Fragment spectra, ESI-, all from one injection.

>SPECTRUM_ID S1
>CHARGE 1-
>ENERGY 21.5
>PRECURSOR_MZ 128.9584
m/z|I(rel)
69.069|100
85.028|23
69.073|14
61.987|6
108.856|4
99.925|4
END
Likely inorganic or metal-containing ion. A better scan would help confirm this. The spectrum may be mixed. Retention time: 33.4 min.

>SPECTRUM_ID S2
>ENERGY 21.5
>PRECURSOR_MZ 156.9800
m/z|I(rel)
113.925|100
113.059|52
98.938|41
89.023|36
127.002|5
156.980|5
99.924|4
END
Likely inorganic or metal-containing ion. A better scan would help confirm this. The spectrum may be mixed. Retention time: 33.4 min.

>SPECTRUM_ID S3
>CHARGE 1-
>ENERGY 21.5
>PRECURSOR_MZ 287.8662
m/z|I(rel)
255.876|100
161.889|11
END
Likely inorganic or metal-containing ion. A better scan would help confirm this. Retention time: 33.4 min.

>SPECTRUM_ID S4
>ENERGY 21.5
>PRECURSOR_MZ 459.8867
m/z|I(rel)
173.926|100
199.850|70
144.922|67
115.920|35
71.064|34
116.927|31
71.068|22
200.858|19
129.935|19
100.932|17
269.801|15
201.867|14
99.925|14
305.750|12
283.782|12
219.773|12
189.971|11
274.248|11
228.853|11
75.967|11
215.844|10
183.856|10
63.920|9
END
Likely inorganic or metal-containing ion. Retention time: 33.4 min.

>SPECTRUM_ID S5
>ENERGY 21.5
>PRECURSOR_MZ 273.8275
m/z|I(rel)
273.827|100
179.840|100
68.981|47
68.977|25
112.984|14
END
Likely inorganic or metal-containing ion. Retention time: 33.4 min.

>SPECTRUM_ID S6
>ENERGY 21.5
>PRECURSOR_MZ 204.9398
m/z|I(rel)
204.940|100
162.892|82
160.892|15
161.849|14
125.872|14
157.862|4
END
Likely inorganic or metal-containing ion. Retention time: 33.4 min.

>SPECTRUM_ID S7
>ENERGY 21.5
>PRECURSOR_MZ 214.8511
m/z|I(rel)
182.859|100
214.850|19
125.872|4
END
Likely inorganic or metal-containing ion. The spectrum may be mixed. Retention time: 33.3 min.

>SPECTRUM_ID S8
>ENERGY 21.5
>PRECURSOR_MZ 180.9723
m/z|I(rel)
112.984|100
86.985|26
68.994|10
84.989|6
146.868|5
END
Likely inorganic or metal-containing ion. Retention time: 33.4 min.

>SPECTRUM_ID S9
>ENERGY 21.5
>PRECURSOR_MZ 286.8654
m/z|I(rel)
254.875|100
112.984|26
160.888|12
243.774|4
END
Likely inorganic or metal-containing ion. A better scan would help confirm this. Retention time: 33.4 min.

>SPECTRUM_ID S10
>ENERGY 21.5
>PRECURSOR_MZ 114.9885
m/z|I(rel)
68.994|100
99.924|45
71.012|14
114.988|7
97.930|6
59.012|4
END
Likely inorganic or metal-containing ion. A better scan would help confirm this. Retention time: 33.4 min.

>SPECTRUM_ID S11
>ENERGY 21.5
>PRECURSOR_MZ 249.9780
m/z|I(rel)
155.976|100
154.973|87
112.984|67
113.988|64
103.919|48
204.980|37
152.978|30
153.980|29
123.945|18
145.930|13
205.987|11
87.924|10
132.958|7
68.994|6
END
Likely inorganic or metal-containing ion. The spectrum may be mixed. Retention time: 33.3 min.

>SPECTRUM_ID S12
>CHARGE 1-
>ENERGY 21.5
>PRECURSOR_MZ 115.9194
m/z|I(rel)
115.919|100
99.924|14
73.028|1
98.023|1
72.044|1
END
Likely inorganic or metal-containing ion. Retention time: 33.3 min.

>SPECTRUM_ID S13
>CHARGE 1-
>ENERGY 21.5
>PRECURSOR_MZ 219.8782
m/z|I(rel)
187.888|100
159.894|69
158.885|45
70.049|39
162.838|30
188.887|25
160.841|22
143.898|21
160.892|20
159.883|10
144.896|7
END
Likely inorganic or metal-containing ion. Retention time: 33.3 min.

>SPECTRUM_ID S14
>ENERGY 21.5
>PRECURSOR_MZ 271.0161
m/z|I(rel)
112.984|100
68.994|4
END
Likely inorganic or metal-containing ion. Retention time: 33.4 min.

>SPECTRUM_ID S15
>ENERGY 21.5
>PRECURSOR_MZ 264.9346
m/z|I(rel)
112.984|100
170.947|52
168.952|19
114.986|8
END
Likely inorganic or metal-containing ion. Retention time: 33.3 min.

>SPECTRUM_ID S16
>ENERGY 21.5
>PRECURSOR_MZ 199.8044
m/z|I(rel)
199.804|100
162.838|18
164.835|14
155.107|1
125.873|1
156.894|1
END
Likely inorganic or metal-containing ion. A better scan would help confirm this. Retention time: 33.4 min.

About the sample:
Sample origin: Solanum lycopersicum
Instrument: Thermo Q Exactive Plus Orbitrap
Sample: method: C30 reversed phase, negative mode; extract: isopropanol/chloroform/methanol lipid extraction; treatment: hypoxia (48 h waterlogging); material: roots; strain: Moneymaker; chromatography: Reversed phase; Thermo Accucore C30 (150 x 2.1mm,2.6um)
Data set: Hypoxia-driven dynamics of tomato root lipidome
